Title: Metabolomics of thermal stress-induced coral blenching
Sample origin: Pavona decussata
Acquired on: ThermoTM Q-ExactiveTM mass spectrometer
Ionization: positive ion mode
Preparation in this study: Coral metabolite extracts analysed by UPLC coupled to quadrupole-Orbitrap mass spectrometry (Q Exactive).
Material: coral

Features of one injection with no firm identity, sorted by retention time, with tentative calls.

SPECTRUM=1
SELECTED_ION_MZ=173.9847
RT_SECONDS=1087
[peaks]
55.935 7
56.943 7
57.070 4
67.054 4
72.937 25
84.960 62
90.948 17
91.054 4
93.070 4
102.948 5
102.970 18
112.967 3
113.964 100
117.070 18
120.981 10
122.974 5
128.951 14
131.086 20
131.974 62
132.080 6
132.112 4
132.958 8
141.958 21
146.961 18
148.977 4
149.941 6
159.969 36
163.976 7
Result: Reads as inorganic or metal-containing ion. (p = 0.80)

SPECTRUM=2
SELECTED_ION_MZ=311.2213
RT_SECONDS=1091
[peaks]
67.055 23 (C5H7+)
79.055 19 (C6H7+)
81.070 25 (C6H9+)
84.960 100
91.055 20 (C7H7+)
93.070 40 (C7H9+)
95.049 15 (C6H7O+)
95.086 22 (C7H11+)
101.060 24 (C5H9O2+)
102.971 24
107.086 18 (C8H11+)
111.044 16 (C6H7O2+)
113.060 15 (C6H9O2+ loss of C12H22O2)
117.070 23 (C9H9+ loss of C9H22O4)
120.981 15
121.065 50 (C8H9O+ loss of C10H22O3)
121.101 14 (C9H13+ loss of C9H18O4)
129.054 19 (C6H9O3+ loss of C12H22O)
131.085 21 (C10H11+ loss of C8H20O4)
147.065 14 (C6H11O4+ loss of C12H20)
173.132 20
191.143 44 (C13H19O+ loss of C5H12O3)
265.111 46
275.201 17 (C18H27O2+ loss of 2 H2O)
279.127 14
283.122 18
293.106 34
297.137 16
Result: Tentative composition C18H31O4+. (p = 0.69)

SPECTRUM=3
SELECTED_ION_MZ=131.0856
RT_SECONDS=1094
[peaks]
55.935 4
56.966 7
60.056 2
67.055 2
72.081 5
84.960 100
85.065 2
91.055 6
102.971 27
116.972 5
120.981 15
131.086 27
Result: Ion formula C10H11+; adduct and structure open. Possibly formed in the source. Much of the strong signal is not assigned to this ion.

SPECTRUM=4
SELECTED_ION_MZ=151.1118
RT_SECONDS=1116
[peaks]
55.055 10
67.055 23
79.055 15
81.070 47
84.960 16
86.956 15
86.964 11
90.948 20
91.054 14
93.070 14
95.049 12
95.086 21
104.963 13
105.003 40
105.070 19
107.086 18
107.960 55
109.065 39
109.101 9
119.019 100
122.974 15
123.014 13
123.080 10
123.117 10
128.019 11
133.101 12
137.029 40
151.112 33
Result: Ion formula C10H15O+; adduct and structure open. Much of the strong signal is not assigned to this ion.

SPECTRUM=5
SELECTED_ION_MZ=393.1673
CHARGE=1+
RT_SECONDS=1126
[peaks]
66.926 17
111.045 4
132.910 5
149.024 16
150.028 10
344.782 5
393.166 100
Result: Ion formula C22H26NaO5+; adduct and structure open. This ion alone may not settle the call.

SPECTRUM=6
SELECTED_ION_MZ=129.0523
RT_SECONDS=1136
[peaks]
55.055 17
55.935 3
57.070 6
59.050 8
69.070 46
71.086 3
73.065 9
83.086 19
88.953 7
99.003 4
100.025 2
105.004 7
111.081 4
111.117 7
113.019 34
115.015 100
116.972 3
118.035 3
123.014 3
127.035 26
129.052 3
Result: Tentative composition C4H10NaO3+. This spectrum alone may not be enough to confirm it. Much of the strong signal is not assigned to this ion.

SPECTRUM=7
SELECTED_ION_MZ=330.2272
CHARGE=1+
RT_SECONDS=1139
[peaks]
65.964 17
65.968 11
88.039 5
111.045 4
111.962 4
137.060 16 (C8H9O2+ loss of C9H23NO3)
235.169 7 (C15H23O2+ loss of C2H9NO3)
263.163 27
264.169 5
281.174 100 (C16H25O4+ loss of CH7NO)
282.178 12
312.837 4
Result: Tentative composition C17H32NO5+. This ion alone may not settle the call. (p = 0.67)

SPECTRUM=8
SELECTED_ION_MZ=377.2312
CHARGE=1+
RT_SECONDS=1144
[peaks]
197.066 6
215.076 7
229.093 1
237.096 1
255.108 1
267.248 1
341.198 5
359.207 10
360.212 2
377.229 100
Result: Tentative composition C20H34NaO5+. This ion alone may not settle the call.

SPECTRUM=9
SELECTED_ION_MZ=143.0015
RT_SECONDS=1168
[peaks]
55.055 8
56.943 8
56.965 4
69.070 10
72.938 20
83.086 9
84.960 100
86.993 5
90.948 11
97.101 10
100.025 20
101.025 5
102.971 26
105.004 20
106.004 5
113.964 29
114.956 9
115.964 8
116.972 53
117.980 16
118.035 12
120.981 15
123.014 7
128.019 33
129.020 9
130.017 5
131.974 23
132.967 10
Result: Reads as inorganic or metal-containing ion. (p = 0.80)

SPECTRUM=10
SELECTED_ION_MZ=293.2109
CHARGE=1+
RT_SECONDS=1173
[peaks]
67.055 23 (C5H7+)
67.093 23
69.070 25 (C5H9+)
79.055 16 (C6H7+)
81.070 26 (C6H9+)
91.055 15 (C7H7+)
93.070 60 (C7H9+)
95.086 18 (C7H11+ loss of C11H18O3)
101.060 33 (C5H9O2+ loss of C13H20O)
107.086 21 (C8H11+ loss of C10H18O3)
109.101 13 (C8H13+ loss of C10H16O3)
111.044 28 (C6H7O2+ loss of C12H22O)
119.086 17 (C9H11+ loss of C9H18O3)
121.101 18 (C9H13+ loss of C9H16O3)
129.055 31 (C6H9O3+ loss of C12H20)
131.086 26 (C10H11+ loss of C8H18O3)
133.101 13 (C10H13+ loss of C8H16O3)
145.101 22 (C11H13+ loss of C7H16O3)
147.065 16
149.133 100 (C11H17+ loss of C7H12O3)
159.117 23 (C12H15+ loss of C6H14O3)
161.132 13 (C12H17+ loss of C6H12O3)
173.133 15 (C13H17+ loss of C5H12O3)
191.144 16 (C13H19O+ loss of C5H10O2)
229.196 55 (C17H25+ loss of CH2O2 + H2O)
257.190 37 (C18H25O+ loss of 2 H2O)
275.200 83 (C18H27O2+ loss of H2O)
293.210 30 (C18H29O3+ (precursor))
Result: A weak lead: FA 18:4;O, C18H28O3, [M+H]+. (p = 0.57)

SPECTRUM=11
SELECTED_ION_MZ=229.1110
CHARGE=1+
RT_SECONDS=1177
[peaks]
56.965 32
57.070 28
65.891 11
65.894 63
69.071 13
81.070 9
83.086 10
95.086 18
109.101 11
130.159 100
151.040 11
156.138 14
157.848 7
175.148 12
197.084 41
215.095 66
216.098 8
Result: Losses from the precursor: CH4O to 197.084. Small ions: 109.101 C8H13+, 95.086 C7H11+, 83.086 C6H11+, 81.070 C6H9+, 69.071 C5H9+, 57.070 C4H9+. No formula scored well. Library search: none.

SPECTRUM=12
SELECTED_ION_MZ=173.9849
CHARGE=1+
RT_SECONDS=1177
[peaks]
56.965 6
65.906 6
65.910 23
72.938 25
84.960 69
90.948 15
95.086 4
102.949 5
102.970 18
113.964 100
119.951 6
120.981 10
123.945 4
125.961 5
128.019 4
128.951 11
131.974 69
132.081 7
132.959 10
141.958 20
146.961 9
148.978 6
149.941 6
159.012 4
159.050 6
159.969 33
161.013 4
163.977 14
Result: Reads as inorganic or metal-containing ion. (p = 0.80)

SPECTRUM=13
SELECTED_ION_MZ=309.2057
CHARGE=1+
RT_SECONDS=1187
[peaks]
81.070 6 (C6H9+)
85.029 3
95.086 3
111.044 13 (C6H7O2+ loss of C12H22O2)
121.101 3
123.117 3
135.081 4 (C9H11O+ loss of C9H18O3)
135.117 4
137.060 83 (C8H9O2+ loss of C10H20O2)
138.063 4
147.117 6 (C11H15+ loss of C7H14O4)
149.096 4 (C10H13O+ loss of C8H16O3)
149.133 4
161.096 4
163.112 3
175.111 3
179.107 4 (C11H15O2+ loss of C7H14O2)
203.179 9 (C15H23+ loss of C3H6O4)
213.164 6 (C16H21+ loss of C2H8O4)
231.175 21 (C16H23O+ loss of C2H6O3)
241.159 3
249.185 21 (C16H25O2+ loss of C2H4O2)
250.187 4
277.180 100 (C17H25O3+ loss of CH4O)
278.183 18
295.190 25 (C17H27O4+ loss of CH2)
296.194 3
309.205 6 (C18H29O4+ (precursor))
Result: Ion C18H29O4+, likely [M+H]+ of C18H28O4; structure open. (p = 0.79)

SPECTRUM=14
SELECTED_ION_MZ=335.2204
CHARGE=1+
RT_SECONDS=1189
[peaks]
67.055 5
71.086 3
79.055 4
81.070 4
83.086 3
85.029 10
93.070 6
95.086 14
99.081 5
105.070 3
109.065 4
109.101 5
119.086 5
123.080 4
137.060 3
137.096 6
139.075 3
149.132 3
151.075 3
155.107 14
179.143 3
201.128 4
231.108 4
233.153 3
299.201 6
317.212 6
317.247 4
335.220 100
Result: Losses from the precursor: H2O to 317.212, 2 H2O to 299.201. Formula candidates: C20H31O4+ 0.84. Assuming C20H31O4+: peaks explained: 317.212 C20H29O3+, 299.201 C20H27O2+, 233.153 C15H21O2+, 201.128 C14H17O+, 179.143 C12H19O+, 155.107 C9H15O2+, 151.075 C9H11O2+, 149.132 C11H17+, 139.075 C8H11O2+, 137.096 C9H13O+, 137.060 C8H9O2+, 123.080 C8H11O+, 119.086 C9H11+, 109.101 C8H13+, 109.065 C7H9O+, 105.070 C8H9+, 99.081 C6H11O+, 95.086 C7H11+, 93.070 C7H9+, 85.029 C4H5O2+, 83.086 C6H11+, 81.070 C6H9+, 79.055 C6H7+, 71.086 C5H11+, 67.055 C5H7+. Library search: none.

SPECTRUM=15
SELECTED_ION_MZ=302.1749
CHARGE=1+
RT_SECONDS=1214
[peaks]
67.055 7 (C5H7+)
67.072 5
69.070 14 (C5H9+)
71.086 100 (C5H11+)
72.089 7
83.086 11 (C6H11+)
92.050 12 (C6H6N+)
95.086 11 (C7H11+)
99.081 79 (C6H11O+)
105.070 9 (C8H9+ loss of C10H15NO3)
107.086 6 (C8H11+ loss of C10H13NO3)
117.070 7 (C9H9+ loss of C9H15NO3)
119.084 7
132.081 8 (C9H10N+ loss of C9H14O3)
137.096 10 (C9H13O+ loss of C9H11NO2)
145.102 8 (C11H13+ loss of C7H11NO3)
151.112 15 (C10H15O+ loss of C8H9NO2)
158.060 54 (C10H8NO+ loss of C8H16O2)
171.116 7 (C13H15+ loss of C5H9NO3)
174.054 8
204.101 14
228.139 20 (C15H18NO+ loss of C3H6O2)
230.155 11 (C15H20NO+ loss of C3H4O2)
256.133 65 (C16H18NO2+ loss of C2H6O)
257.137 11
274.143 17 (C16H20NO3+ loss of C2H4)
283.282 21
302.177 44 (C18H24NO3+ (precursor))
Result: Ion C18H24NO3+, likely [M+H]+ of C18H23NO3; structure open. (p = 0.87)

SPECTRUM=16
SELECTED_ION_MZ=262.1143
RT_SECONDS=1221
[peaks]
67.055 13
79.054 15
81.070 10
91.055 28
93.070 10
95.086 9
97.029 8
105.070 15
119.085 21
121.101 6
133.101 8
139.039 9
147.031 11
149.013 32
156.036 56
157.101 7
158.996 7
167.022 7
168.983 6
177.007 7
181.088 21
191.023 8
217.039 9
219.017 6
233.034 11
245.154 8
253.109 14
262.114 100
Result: Small ions: 105.070 C8H9+, 93.070 C7H9+. No formula scored well. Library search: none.

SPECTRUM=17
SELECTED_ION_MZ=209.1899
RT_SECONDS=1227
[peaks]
57.070 10 (C4H9+ loss of C10H16O)
69.070 6 (C5H9+ loss of C9H16O)
81.070 4 (C6H9+ loss of C8H16O)
83.050 10 (C5H7O+ loss of C9H18)
83.086 4 (C6H11+ loss of C8H14O)
84.960 6
86.024 3
95.086 8 (C7H11+ loss of C7H14O)
97.065 4 (C6H9O+ loss of C8H16)
111.081 10 (C7H11O+ loss of C7H14)
121.101 3 (C9H13+ loss of C5H12O)
125.096 5 (C8H13O+ loss of C6H12)
135.117 5 (C10H15+ loss of C4H10O)
153.127 15 (C10H17O+ loss of C4H8)
167.143 14 (C11H19O+ loss of C3H6)
194.974 6
209.190 100 (C14H25O+ (precursor))
Result: Ion formula C14H25O+; adduct and structure open. A better scan would help confirm this. (p = 0.97)

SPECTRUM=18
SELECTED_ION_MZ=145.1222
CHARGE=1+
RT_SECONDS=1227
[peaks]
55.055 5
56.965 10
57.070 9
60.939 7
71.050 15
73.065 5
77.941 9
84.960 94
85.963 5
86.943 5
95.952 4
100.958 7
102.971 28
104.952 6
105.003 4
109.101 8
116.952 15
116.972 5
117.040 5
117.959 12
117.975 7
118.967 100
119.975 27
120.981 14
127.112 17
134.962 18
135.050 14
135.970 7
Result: Ion C8H17O2+, likely [M+H]+ of C8H16O2; structure open. Much of the strong signal is not assigned to this ion.

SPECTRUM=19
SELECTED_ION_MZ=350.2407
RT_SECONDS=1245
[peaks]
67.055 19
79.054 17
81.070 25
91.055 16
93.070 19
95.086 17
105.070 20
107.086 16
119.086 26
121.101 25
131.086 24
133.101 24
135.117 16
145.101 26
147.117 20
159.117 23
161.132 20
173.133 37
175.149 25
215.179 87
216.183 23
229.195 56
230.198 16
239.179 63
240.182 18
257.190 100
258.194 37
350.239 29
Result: Ion formula C21H33O4+; adduct and structure open. The selected precursor is its M+1 isotope peak. (p = 0.92)
